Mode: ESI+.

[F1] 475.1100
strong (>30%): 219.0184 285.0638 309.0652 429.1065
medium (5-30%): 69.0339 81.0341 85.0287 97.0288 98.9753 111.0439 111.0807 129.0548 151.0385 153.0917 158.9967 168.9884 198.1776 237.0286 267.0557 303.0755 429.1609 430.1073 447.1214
Reads as metal adduct ion. Confidence 0.62. tR 1.5 min.

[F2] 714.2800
strong (>30%): 161.0600 [C10H9O2+] 193.0861 [C11H13O3+]
medium (5-30%): 85.0286 [C4H5O2+] 97.0286 [C5H5O2+] 105.0700 [C8H9+] 127.0390 [C6H7O3+] 133.0652 [C9H9O+] 145.0497 [C6H9O4+] 162.0630 165.0547 [C9H9O3+] 194.0892 413.1417
[M+NH4]+ of C29H44O19; a weak lead is COc1cc(C=CCOC2OC(COC3OC(CO)C(O)C(O)C3O)C(O)C(O)C2O)cc(OC)c1OC1OC(CO)C(O)C(O)C1O or something close to it. Confidence 0.53. tR 1.5 min.
Candidates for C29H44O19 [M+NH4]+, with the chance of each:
COc1cc(C=CCOC2OC(COC3OC(CO)C(O)C(O)C3O)C(O)C(O)C2O)cc(OC)c1OC1OC(CO)C(O)C(O)C1O 0.29
COc1cc(C=CCOC2OC(CO)C(O)C(O)C2O)cc(OC)c1OC1OC(COC2OC(CO)C(O)C(O)C2O)C(O)C(O)C1O 0.23
COc1cc(C=CCOC2OC(CO)C(O)C(O)C2O)cc(OC)c1OC1OC(CO)C(O)C(O)C1OC1OC(CO)C(O)C(O)C1O (in silico) 0.04
not listed 0.44

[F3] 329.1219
strong (>30%): 109.0650 [C7H9O+] 111.0805 [C7H11O+] 153.0912 [C9H13O2+]
medium (5-30%): 67.0547 [C5H7+] 69.0339 [C4H5O+] 81.0702 [C6H9+] 85.0286 [C4H5O2+] 93.0700 [C7H9+] 95.0857 [C7H11+] 98.9843 103.0390 [C4H7O3+] 107.0857 [C8H11+] 112.0836 121.0647 [C8H9O+] 127.0753 [C7H11O2+] 135.0808 [C9H11O+] 137.0596 [C8H9O2+] 149.0597 [C9H9O2+] 151.0390 [C8H7O3+] 154.0946 165.0549 [C9H9O3+] 167.0705 [C9H11O3+] 171.1017 [C9H15O3+] 329.1208 [C15H21O8+ precursor]
Ion formula probably C15H21O8+. Confidence 0.63. tR 1.5 min.

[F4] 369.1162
strong (>30%): 193.0837 [C9H14NaO3+] 369.1161 [C15H22NaO9+ precursor]
medium (5-30%): 131.0495 [C9H7O+] 153.1275 [C10H17O+] 161.0598 [C10H9O2+] 165.0548 [C9H9O3+] 194.0872 325.1259 [C14H22NaO7+ (loss of CO2)]
weak (<5%): 123.0051 [C4H4NaO3+] 265.1043 [C12H18NaO5+] 307.1146 [C14H20NaO6+ (loss of CH2O3)]
Ion C15H22NaO9+, likely [M+Na]+ of C15H22O9; structure open. Confidence 0.90. tR 1.5 min.

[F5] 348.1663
strong (>30%): 151.0755 [C9H11O2+]
medium (5-30%): 85.0286 [C4H5O2+] 152.0788 153.0911 [C9H13O2+] 169.0860 [C9H13O3+]
weak (<5%): 97.0285 [C5H5O2+] 111.0805 [C7H11O+] 127.0391 [C6H7O3+] 145.0497 [C6H9O4+]
Likely COc1cc(CCO)ccc1OC1OC(CO)C(O)C(O)C1O or a close isomer (C15H22O8, [M+NH4]+). Confidence 0.79. tR 1.6 min.
Candidates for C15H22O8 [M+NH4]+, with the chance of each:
COc1cc(CCO)ccc1OC1OC(CO)C(O)C(O)C1O 0.12
COc1cc(CCOC2OC(CO)C(O)C(O)C2O)ccc1O 0.08
COc1ccc(CCO)cc1OC1OC(CO)C(O)C(O)C1O (in silico) 0.03
not listed 0.77

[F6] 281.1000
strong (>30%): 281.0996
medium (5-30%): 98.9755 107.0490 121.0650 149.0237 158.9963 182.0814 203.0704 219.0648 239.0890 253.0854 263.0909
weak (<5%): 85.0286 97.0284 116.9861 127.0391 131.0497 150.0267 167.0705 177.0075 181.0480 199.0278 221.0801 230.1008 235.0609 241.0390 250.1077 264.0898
Ion formula probably C12H18NaO6+. tR 1.6 min.

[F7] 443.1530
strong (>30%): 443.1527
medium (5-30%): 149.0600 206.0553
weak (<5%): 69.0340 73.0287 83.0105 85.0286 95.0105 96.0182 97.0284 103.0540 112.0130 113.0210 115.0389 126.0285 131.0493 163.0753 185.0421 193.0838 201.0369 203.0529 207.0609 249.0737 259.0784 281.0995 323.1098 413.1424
Losses from the precursor: CH2O to 413.1424. Fragments with one fitting formula: 115.0389 C5H7O3+, 85.0286 C4H5O2+, 73.0287 C3H5O2+, 69.0340 C4H5O+. Tentative formulas, best first: C18H28NaO11+ (96% of fragment height). tR 1.6 min.

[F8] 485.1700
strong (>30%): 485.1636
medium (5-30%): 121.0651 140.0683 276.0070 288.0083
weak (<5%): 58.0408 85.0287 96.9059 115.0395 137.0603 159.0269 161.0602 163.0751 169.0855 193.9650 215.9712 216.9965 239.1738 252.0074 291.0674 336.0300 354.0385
Fragments with one fitting formula: 121.0651 C8H9O+, 115.0395 C5H7O3+, 85.0287 C4H5O2+. tR 1.6 min.

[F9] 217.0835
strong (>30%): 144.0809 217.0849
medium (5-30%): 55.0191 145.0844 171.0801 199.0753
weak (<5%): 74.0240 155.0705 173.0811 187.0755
Composition C11H14NaO3+; not identified further. This ion alone may not settle the call. Some main peaks are unassigned, so the spectrum may be mixed. tR 1.6 min.

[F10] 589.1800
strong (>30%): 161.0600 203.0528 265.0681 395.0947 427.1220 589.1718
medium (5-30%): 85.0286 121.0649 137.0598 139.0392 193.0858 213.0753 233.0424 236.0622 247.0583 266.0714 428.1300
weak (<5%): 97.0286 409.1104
Fragments with one fitting formula: 139.0392 C7H7O3+, 85.0286 C4H5O2+. tR 1.6 min.

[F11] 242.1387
strong (>30%): 69.0339 [C4H5O+] 169.0497 [C8H9O4+ (loss of C4H11N)] 183.0654 [C9H11O4+ (loss of C3H9N)] 211.0603 225.0760
medium (5-30%): 85.0285 [C4H5O2+] 95.0493 [C6H7O+] 109.0649 [C7H9O+] 123.0442 [C7H7O2+] 137.0597 [C8H9O2+] 139.0391 [C7H7O3+] 141.0548 [C7H9O3+] 149.0237 151.0391 153.0547 [C8H9O3+ (loss of C4H11NO)] 165.0550 [C9H9O3+ (loss of C3H11NO)] 167.0341 175.0390 181.0498 193.0497
weak (<5%): 71.0495 [C4H7O+] 109.0284 [C6H5O2+] 121.0649 [C8H9O+]
Ion C12H20NO4+, likely [M+NH4]+ of C12H16O4; structure open. Confidence 0.76. tR 1.6 min.

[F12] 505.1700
strong (>30%): 505.1684 [C25H29O11+ precursor]
medium (5-30%): 85.0285 [C4H5O2+] 161.0595 [C10H9O2+]
weak (<5%): 121.0652 [C8H9O+] 137.0598 [C8H9O2+] 163.0393 [C9H7O3+] 181.0521 193.0869 [C11H13O3+] 288.0824 449.1339
Ion formula probably C25H29O11+. Confidence 0.70. tR 1.6 min.
Candidates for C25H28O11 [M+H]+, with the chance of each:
COc1ccc2c(c1OC)OCC(c1c(OC(C)=O)c(OC)c(OC)c(OC(C)=O)c1OC(C)=O)C2 0.13
not listed 0.87

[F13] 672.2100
strong (>30%): 124.0394 [C6H6NO2+] 151.0391 [C8H7O3+] 165.0549 [C9H9O3+]
medium (5-30%): 95.0493 [C6H7O+] 123.0439 [C7H7O2+] 166.0585 193.0495 [C10H9O4+] 211.0602 [C10H11O5+] 225.0760 [C11H13O5+] 355.1380 [C17H23O8+]
Ion formula probably C29H38NO17+. Confidence 0.59. tR 1.6 min.

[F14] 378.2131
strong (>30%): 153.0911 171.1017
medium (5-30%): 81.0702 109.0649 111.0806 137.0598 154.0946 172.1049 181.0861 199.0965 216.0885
Fragments with one fitting formula: 81.0702 C6H9+. Tentative formulas, best first: C17H32NO8+ (84% of fragment height). tR 1.7 min.

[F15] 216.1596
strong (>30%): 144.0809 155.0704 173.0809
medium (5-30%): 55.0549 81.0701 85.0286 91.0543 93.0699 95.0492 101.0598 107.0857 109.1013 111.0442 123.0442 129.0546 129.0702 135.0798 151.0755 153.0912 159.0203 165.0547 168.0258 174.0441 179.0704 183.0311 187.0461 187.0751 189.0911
Ion formula probably C11H22NO3+. Some main peaks are unassigned, so the spectrum may be mixed. tR 1.7 min.

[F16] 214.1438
strong (>30%): 95.0493 [C6H7O+] 123.0442 141.0547 [C7H9O3+ (loss of C4H11N)] 151.0755 [C9H11O2+ (loss of C2H9NO)] 155.0703 [C8H11O3+ (loss of C3H9N)] 171.0653 197.0810
medium (5-30%): 56.9653 81.0702 [C6H9+] 85.0285 [C4H5O2+] 93.0700 [C7H9+] 95.0857 [C7H11+] 107.0494 [C7H7O+] 107.0857 [C8H11+] 109.0650 [C7H9O+] 111.0806 [C7H11O+] 123.0803 [C8H11O+ (loss of C3H9NO2)] 125.0597 [C7H9O2+ (loss of C4H11NO)] 127.0389 [C6H7O3+ (loss of C5H13N)] 135.0806 [C9H11O+ (loss of C2H9NO2)] 137.0600 [C8H9O2+ (loss of C3H11NO)] 153.0550 153.0912 [C9H13O2+ (loss of C2H7NO)] 165.0551 167.0706 169.0872 179.0705 195.0631
Ion formula probably C11H20NO3+. Confidence 0.85. tR 1.7 min.

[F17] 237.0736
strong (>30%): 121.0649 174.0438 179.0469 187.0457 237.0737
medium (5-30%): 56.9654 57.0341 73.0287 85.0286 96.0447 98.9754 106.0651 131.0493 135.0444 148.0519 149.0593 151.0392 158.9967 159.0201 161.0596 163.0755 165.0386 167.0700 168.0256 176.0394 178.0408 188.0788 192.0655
Fragments with one fitting formula: 106.0651 C7H8N+, 96.0447 C5H6NO+, 85.0286 C4H5O2+, 73.0287 C3H5O2+, 57.0341 C3H5O+. Tentative formulas, best first: C6H14N4O4P+ (71% of fragment height). tR 1.7 min.

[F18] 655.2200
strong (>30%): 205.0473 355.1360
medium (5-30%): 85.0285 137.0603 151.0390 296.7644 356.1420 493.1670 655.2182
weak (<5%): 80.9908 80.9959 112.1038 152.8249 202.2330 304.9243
Losses from the precursor: C6H10O5 to 493.1670. Fragments with one fitting formula: 85.0285 C4H5O2+. Tentative formulas, best first: C28H40NaO16+ (73% of fragment height). tR 1.7 min.

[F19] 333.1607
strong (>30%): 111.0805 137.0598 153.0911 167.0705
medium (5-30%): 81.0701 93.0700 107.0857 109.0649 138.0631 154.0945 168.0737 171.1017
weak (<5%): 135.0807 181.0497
Fragments with one fitting formula: 107.0857 C8H11+, 93.0700 C7H9+, 81.0701 C6H9+. tR 1.7 min.

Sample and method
Acquired on: Q Exactive
Preparation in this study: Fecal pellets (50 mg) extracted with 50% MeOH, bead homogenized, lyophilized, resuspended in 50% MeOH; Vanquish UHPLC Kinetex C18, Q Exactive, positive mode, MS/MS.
Run type: medium control
Material: bedding
Data set: ONR RatStudy
Accession: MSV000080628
